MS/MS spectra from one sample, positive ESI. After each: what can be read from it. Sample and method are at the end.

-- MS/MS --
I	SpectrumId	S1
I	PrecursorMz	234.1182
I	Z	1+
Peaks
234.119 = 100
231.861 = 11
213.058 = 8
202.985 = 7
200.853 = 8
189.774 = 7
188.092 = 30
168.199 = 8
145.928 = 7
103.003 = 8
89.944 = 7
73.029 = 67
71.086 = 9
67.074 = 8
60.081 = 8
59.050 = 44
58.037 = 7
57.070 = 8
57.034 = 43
Small ions: 73.029 C3H5O2+, 71.086 C5H11+, 59.050 C3H7O+, 57.034 C3H5O+. Retention 525 s. Collision energy 35.

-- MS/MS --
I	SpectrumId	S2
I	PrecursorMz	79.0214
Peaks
79.022 = 78 precursor
76.345 = 3
64.261 = 3
63.998 = 100
62.990 = 3
62.019 = 6
61.011 = 19 C2H5S+ loss of H2O
50.560 = 3
[M+H]+ of C2H6OS: Dimethyl sulfoxide, C[S+](C)[O-]. (p = 0.90). Retention 525 s. Collision energy 35.
Candidates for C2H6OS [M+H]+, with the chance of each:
0.90 Dimethyl sulfoxide, C[S+](C)[O-]
0.10 not listed

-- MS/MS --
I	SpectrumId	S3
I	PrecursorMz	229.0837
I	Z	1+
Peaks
95.086 = 100 C7H11+
73.029 = 94 C3H5O2+
69.070 = 48 C5H9+
61.029 = 47 C2H5O2+
60.076 = 47
C9H18KO4+; most likely C9H18O4 as [M+K]+. No structure assigned. This ion alone may not settle the call. (p = 0.88). Retention 525 s. Collision energy 35.

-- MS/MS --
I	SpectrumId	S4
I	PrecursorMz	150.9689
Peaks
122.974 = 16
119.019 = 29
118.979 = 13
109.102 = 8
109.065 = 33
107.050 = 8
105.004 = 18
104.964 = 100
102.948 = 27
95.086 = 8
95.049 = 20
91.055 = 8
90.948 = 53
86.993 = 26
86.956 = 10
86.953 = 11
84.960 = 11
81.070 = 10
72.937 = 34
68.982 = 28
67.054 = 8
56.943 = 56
Likely inorganic or metal-containing ion. (p = 0.80). Retention 525 s. Collision energy 35.

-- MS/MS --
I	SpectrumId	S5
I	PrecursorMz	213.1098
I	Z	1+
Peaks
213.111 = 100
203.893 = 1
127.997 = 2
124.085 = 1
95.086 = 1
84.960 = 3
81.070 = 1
Composition C9H18NaO4+; not identified further. This ion alone may not settle the call. Retention 526 s. Collision energy 35.

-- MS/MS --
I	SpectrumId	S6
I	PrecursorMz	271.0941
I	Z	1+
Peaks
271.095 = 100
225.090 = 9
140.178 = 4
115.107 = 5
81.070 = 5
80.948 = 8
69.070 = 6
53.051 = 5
Tentative composition C14H16NaO4+. Retention 526 s. Collision energy 35.

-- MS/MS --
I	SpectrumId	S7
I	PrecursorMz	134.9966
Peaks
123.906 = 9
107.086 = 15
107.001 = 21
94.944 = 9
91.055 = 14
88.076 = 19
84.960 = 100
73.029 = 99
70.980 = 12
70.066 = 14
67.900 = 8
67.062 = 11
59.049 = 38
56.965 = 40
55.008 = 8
Likely metal adduct ion. A better scan would help confirm this. (p = 0.83) The spectrum may be mixed. Retention 527 s. Collision energy 35.

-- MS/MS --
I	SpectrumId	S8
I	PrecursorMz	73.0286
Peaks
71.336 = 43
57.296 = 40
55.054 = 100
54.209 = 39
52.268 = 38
Composition C3H5O2+; not identified further. Possibly formed in the source. Some main peaks are unassigned, so the spectrum may be mixed. Retention 528 s. Collision energy 35.

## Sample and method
Source: Vibrio cholerae
MS platform: Thermo Fusion Orbitrap
Material: bacterial cells
Method: rp pos
Strain: N16961 background
This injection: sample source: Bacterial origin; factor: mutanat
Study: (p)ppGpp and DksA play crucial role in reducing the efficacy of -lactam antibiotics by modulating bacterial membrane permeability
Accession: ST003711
